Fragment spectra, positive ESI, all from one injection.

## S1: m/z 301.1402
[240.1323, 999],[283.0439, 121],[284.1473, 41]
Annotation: Composition C16H22NaO4+; not identified further. Another ion of the same compound would help confirm this. Eluted at 383 s.

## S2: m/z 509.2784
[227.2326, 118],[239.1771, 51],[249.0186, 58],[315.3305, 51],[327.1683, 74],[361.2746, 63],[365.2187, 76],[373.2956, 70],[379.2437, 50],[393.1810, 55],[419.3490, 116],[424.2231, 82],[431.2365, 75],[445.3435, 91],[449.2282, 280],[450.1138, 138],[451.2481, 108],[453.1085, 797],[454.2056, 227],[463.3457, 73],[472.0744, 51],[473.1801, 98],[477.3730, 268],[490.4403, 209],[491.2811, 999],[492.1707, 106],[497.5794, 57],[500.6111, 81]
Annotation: Best ion formula, uncertain: C29H43NaO4P+. Another ion of the same compound would help confirm this. Eluted at 385 s.

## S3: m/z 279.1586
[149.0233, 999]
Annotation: Tentatively Dibutyl phthalate, CCCCOC(=O)c1ccccc1C(=O)OCCCC or a related isomer (C16H22O4, [M+H]+). Likely class: Benzene and substituted derivatives. (p = 0.51). Eluted at 386 s.
Ranked candidates for C16H22O4 [M+H]+: 0.51 Dibutyl phthalate, CCCCOC(=O)c1ccccc1C(=O)OCCCC; 0.07 Diisobutyl phthalate, CC(C)COC(=O)c1ccccc1C(=O)OCC(C)C; 0.05 MEHP, CCCCC(CC)COC(=O)c1ccccc1C(=O)O; 0.37 something else
Annotated peaks: 149.0233: C8H5O3+

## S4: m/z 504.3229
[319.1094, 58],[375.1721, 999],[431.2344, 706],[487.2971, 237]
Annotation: Best ion formula, uncertain: C29H47NO4P+. (p = 0.59). Eluted at 388 s.
Ranked candidates for C29H43O4P [M+NH4]+: 0.47 CC(C)(C)c1cc2c(c(C(C)(C)C)c1)OP(=O)(O)Oc1c(cc(C(C)(C)C)cc1C(C)(C)C)C2; 0.53 something else
Annotated peaks: 319.1094: C17H20O4P+; 375.1721: C21H28O4P+; 431.2344: C25H36O4P+; 487.2971: C29H44O4P+

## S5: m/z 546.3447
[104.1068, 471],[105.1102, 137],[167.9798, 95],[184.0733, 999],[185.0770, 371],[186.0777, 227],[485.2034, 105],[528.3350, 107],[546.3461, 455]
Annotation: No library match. No confident formula. Mass differences fit H2O to 528.3350. By mass alone: 104.1068 C5H14NO+. Eluted at 404 s.

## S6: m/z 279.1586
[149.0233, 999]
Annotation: Tentatively Dibutyl phthalate, CCCCOC(=O)c1ccccc1C(=O)OCCCC or a related isomer (C16H22O4, [M+H]+). Likely class: Benzene and substituted derivatives. (p = 0.52). Eluted at 406 s.
Ranked candidates for C16H22O4 [M+H]+: 0.52 Dibutyl phthalate, CCCCOC(=O)c1ccccc1C(=O)OCCCC; 0.07 Diisobutyl phthalate, CC(C)COC(=O)c1ccccc1C(=O)OCC(C)C; 0.05 MEHP, CCCCC(CC)COC(=O)c1ccccc1C(=O)O; 0.36 something else
Annotated peaks: 149.0233: C8H5O3+

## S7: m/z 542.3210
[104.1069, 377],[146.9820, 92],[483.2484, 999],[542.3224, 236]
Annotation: Likely formula C26H50NO7P ([M+Na]+, ion C26H50NNaO7P+). Likely class: Glycerophospholipids. (p = 0.99). Eluted at 406 s.
Annotated peaks: 104.1069: C5H14NO+; 146.9820: C2H5NaO4P+; 483.2484: C23H41NaO7P+; 542.3224: C26H50NNaO7P+ precursor

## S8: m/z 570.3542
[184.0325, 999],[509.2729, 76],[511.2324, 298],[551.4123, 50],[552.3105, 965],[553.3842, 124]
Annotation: Composition C30H53NO7P+; not identified further. This scan alone may not settle the call. Some main peaks are unassigned, so the spectrum may be mixed. Eluted at 407 s.

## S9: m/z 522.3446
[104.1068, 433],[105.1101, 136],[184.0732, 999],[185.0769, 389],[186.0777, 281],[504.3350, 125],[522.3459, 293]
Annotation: A weak lead: LPC 18:2, C26H50NO7P, [M+H]+. What was isolated is the M+2 isotope of that ion. (p = 0.61). Eluted at 408 s.

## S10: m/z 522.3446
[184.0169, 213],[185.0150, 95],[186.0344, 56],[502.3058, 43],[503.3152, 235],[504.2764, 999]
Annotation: Best ion formula, uncertain: C26H51NO7P+. What was isolated is the M+2 isotope of that ion. Eluted at 409 s.

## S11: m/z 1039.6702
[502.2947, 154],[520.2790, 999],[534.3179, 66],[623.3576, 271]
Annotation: Best ion formula, uncertain: C52H101N2O14P2+. This scan alone may not settle the call. Some main peaks are unassigned, so the spectrum may be mixed. Eluted at 411 s.

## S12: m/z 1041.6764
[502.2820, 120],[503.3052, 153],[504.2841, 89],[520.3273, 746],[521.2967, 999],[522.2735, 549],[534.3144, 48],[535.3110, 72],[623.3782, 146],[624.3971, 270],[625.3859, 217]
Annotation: Best ion formula, uncertain: C52H101N2O14P2+. What was isolated is the M+2 isotope of that ion. Eluted at 412 s.

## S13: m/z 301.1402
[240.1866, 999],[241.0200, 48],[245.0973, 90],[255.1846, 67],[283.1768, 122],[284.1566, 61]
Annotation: Best ion formula, uncertain: C16H22NaO4+. This scan alone may not settle the call. Eluted at 415 s.

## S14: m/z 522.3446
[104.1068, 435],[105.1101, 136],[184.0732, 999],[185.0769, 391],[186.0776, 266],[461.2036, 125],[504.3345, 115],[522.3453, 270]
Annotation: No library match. No confident formula. Mass differences fit H2O to 504.3345. By mass alone: 104.1068 C5H14NO+. Eluted at 418 s.

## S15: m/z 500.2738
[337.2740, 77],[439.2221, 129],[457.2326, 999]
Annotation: A weak lead: LPE 18:2, C23H44NO7P, [M+Na]+. (p = 0.53). Eluted at 423 s.
Annotated peaks: 337.2740: C21H37O3+; 439.2221: C21H37NaO6P+; 457.2326: C21H39NaO7P+

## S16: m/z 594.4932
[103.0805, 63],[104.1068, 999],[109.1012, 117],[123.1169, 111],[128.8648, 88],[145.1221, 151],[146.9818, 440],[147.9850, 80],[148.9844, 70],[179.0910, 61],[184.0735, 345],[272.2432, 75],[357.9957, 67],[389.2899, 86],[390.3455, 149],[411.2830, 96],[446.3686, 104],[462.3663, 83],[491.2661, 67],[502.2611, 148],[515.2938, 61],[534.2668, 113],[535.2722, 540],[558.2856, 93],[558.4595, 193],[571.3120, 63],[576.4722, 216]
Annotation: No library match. No confident formula. By mass alone: 145.1221 C8H17O2+, 123.1169 C9H15+, 109.1012 C8H13+, 104.1068 C5H14NO+. Eluted at 423 s.

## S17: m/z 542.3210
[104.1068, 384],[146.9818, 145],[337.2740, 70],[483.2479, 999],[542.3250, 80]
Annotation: Likely formula C26H50NO7P ([M+Na]+, ion C26H50NNaO7P+). (p = 0.97). Eluted at 425 s.
Annotated peaks: 104.1068: C5H14NO+; 146.9818: C2H5NaO4P+; 337.2740: C21H37O3+; 483.2479: C23H41NaO7P+; 542.3250: C26H50NNaO7P+ precursor

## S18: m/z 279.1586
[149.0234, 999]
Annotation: Tentatively Dibutyl phthalate, CCCCOC(=O)c1ccccc1C(=O)OCCCC or a related isomer (C16H22O4, [M+H]+). Likely class: Benzene and substituted derivatives. (p = 0.52). Eluted at 433 s.
Ranked candidates for C16H22O4 [M+H]+: 0.52 Dibutyl phthalate, CCCCOC(=O)c1ccccc1C(=O)OCCCC; 0.07 Diisobutyl phthalate, CC(C)COC(=O)c1ccccc1C(=O)OCC(C)C; 0.05 MEHP, CCCCC(CC)COC(=O)c1ccccc1C(=O)O; 0.36 something else
Annotated peaks: 149.0234: C8H5O3+

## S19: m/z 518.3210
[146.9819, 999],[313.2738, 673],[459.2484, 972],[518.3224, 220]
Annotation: A weak lead: LPC 16:0, C24H50NO7P, [M+Na]+. (p = 0.64). Eluted at 434 s.
Annotated peaks: 146.9819: C2H5NaO4P+; 313.2738: C19H37O3+; 459.2484: C21H41NaO7P+; 518.3224: C24H50NNaO7P+ precursor

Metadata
Source: Homo sapiens
MS platform: LTQ Velos ETD
Sample: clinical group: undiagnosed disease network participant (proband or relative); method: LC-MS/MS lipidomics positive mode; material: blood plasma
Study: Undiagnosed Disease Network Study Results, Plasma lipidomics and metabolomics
